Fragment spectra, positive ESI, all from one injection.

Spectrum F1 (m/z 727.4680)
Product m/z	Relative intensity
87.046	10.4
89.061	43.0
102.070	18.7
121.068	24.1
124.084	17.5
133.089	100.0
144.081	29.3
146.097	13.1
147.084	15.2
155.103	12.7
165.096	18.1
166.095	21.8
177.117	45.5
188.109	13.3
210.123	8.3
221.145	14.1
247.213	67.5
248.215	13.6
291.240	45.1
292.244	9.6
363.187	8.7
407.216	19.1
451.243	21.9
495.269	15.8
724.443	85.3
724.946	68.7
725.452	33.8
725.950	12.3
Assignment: Low-mass fragments fit 89.061 C4H9O2+, 87.046 C4H7O2+. Commonly read as 89.061 (polyethylene glycol unit), though other structures fit. Eluted at 6.9 min.

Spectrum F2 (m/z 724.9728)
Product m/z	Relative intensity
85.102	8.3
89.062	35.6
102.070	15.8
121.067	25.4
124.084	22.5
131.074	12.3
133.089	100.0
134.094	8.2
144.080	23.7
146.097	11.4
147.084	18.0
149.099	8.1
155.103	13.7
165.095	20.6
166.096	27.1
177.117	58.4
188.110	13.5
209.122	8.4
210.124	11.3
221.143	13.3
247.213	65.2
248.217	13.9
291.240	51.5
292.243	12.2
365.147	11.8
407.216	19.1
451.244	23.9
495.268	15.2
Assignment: Low-mass fragments fit 89.062 C4H9O2+, 85.102 C6H13+. Commonly read as 89.062 (polyethylene glycol unit), though other structures fit. Eluted at 6.9 min.

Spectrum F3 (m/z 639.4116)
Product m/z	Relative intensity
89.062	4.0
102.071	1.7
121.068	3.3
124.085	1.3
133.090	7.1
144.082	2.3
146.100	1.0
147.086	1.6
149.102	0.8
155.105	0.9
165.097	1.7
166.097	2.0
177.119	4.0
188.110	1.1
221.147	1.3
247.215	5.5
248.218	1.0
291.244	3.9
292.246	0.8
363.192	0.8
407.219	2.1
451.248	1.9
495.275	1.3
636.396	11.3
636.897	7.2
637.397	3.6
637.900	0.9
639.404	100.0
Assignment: Best ion formula, uncertain: C33H60NaO10+. A better scan would help confirm this. Eluted at 7.0 min.

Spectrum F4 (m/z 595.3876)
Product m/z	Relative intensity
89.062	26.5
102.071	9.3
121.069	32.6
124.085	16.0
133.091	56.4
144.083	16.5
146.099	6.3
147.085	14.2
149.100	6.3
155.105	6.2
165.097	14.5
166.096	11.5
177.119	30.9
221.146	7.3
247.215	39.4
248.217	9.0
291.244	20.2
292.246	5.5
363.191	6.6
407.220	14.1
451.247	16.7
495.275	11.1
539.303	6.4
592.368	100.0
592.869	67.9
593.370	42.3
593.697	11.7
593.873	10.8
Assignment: Best ion formula, uncertain: C31H56NaO9+. A better scan would help confirm this. Eluted at 7.0 min.

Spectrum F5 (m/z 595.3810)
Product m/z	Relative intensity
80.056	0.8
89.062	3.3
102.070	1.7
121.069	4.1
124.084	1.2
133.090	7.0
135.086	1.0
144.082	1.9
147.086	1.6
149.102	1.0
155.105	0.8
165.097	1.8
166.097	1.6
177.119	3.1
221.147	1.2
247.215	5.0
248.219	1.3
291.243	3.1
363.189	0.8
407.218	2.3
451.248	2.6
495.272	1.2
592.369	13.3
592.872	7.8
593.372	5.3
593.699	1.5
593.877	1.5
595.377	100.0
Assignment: Best ion formula, uncertain: C31H56NaO9+. A better scan would help confirm this. Eluted at 7.0 min.

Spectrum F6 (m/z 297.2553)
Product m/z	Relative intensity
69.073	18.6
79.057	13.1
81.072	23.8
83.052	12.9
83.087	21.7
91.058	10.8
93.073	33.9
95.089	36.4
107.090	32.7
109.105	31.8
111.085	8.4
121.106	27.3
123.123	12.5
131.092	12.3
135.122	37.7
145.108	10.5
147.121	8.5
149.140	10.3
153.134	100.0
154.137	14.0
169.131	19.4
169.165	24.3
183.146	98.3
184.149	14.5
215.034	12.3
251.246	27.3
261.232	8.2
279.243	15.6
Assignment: Precursor loses H2O to 279.243. Low-mass fragments fit 83.087 C6H11+. Eluted at 7.1 min.

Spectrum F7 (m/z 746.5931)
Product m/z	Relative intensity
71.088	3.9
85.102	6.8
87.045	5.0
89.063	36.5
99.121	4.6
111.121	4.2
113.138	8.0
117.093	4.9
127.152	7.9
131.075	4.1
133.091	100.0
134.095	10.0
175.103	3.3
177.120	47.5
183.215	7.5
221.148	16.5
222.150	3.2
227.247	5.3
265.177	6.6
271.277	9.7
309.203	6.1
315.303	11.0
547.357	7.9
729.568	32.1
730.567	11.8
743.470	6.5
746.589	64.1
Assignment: Precursor loses NH3 to 729.568. Low-mass fragments fit 85.102 C6H13+. Eluted at 7.3 min.

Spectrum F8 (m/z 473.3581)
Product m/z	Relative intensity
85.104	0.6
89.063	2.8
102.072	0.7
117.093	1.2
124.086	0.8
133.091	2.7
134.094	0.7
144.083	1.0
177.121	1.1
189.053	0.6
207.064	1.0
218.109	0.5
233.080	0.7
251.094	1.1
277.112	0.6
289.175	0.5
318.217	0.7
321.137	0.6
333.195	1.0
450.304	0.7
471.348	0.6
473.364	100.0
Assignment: Best ion formula, uncertain: C30H49O4+. A better scan would help confirm this. Eluted at 7.3 min.

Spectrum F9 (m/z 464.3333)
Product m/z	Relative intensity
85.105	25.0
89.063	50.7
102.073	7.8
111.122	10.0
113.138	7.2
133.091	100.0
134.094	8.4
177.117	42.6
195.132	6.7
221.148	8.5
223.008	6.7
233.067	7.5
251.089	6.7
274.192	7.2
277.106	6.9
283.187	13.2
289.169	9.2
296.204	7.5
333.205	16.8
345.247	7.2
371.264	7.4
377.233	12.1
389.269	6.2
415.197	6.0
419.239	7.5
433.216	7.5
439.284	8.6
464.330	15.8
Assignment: Unknown. Eluted at 7.3 min.

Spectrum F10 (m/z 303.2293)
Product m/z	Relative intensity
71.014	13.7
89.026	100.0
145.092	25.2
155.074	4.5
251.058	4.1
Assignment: Low-mass fragments fit 71.014 C3H3O2+. Tentative formulas, best first: C15H31N2O4+ (69% of fragment height). Eluted at 7.4 min.

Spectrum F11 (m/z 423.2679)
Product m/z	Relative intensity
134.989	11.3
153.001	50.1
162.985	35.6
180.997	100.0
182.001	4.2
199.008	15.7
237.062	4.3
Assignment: Tentative formulas, best first: C23H39N2O3S+ (87% of fragment height). Eluted at 7.5 min.

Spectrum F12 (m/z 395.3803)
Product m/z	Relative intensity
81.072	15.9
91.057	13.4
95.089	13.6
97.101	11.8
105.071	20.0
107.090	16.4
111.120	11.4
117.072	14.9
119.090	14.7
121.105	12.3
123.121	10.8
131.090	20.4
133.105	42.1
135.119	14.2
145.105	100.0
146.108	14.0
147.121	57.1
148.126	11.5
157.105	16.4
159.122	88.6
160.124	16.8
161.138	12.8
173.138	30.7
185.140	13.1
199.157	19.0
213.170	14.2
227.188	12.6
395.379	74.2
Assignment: Low-mass fragments fit 97.101 C7H13+, 81.072 C6H9+. Eluted at 7.9 min.

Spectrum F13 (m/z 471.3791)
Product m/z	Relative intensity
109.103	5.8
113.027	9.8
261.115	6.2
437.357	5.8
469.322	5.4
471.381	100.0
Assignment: Best ion formula, uncertain: C29H52NaO3+. Another ion of the same compound would help confirm this. Eluted at 7.9 min.

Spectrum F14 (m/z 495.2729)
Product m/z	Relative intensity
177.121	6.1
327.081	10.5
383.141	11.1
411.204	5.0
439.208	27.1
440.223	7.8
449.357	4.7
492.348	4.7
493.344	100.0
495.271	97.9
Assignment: Best ion formula, uncertain: C30H40O4P+. A better scan would help confirm this. Eluted at 8.0 min.

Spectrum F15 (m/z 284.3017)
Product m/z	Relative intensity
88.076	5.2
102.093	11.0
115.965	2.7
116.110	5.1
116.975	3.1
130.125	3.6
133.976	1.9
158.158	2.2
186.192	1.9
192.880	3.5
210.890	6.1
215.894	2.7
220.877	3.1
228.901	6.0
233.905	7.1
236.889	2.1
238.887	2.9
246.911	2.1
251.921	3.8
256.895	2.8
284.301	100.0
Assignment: Likely inorganic or metal-containing ion. (p = 0.80). Eluted at 8.5 min.

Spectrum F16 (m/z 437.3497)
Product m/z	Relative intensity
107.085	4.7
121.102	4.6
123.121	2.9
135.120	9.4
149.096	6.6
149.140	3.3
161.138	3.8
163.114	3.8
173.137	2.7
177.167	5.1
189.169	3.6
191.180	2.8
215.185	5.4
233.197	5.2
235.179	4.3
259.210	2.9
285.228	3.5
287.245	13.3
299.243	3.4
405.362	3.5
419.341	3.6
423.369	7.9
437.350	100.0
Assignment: Precursor loses H2O to 419.341. Low-mass fragments fit 149.140 C5H17N4O+. Eluted at 8.9 min.

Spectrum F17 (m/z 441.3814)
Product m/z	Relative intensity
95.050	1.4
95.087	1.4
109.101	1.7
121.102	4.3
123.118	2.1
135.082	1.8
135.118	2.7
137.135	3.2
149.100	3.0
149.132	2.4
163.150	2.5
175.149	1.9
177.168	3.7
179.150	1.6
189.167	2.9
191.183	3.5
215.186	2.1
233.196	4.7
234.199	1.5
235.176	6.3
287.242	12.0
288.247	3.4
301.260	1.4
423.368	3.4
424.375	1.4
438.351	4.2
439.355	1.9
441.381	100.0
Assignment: Precursor loses H2O to 423.368. Low-mass fragments fit 163.150 C12H19+, 137.135 C10H17+, 135.118 C10H15+, 123.118 C9H15+, 121.102 C9H13+, 95.087 C7H11+. Tentative formulas, best first: C24H49N4O3+ (66% of fragment height). Eluted at 8.9 min.

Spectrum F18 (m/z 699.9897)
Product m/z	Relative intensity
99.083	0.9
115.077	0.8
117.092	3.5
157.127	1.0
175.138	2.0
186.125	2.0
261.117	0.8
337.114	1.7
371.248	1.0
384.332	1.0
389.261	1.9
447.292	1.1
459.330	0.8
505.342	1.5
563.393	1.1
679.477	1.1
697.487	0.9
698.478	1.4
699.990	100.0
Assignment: Tentative formulas, best first: C18H21BrF2N3O19+ (43% of fragment height). If right, neutral C18H20BrF2N3O19, [M+H]+. Assuming C18H21BrF2N3O19+: main product ions: 117.092 C6H13O2+, 115.077 C6H11O2+. Eluted at 8.9 min.

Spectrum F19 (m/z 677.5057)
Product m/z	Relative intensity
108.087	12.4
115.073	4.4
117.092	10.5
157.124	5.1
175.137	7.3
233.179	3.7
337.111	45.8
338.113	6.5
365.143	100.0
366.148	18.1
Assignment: Best ion formula, uncertain: C37H70N2NaO7+. A better scan would help confirm this. Eluted at 9.0 min.

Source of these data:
Sample origin: Homo sapiens
Acquired on: maXis
Preparation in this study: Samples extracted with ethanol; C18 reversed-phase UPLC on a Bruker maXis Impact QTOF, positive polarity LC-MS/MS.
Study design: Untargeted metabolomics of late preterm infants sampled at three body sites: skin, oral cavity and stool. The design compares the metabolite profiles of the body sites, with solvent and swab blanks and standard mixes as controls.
Method: C18 RP-UPLC maXis Impact positive mode
Clinical group: healthy late preterm infant
Material: skin swab
Repository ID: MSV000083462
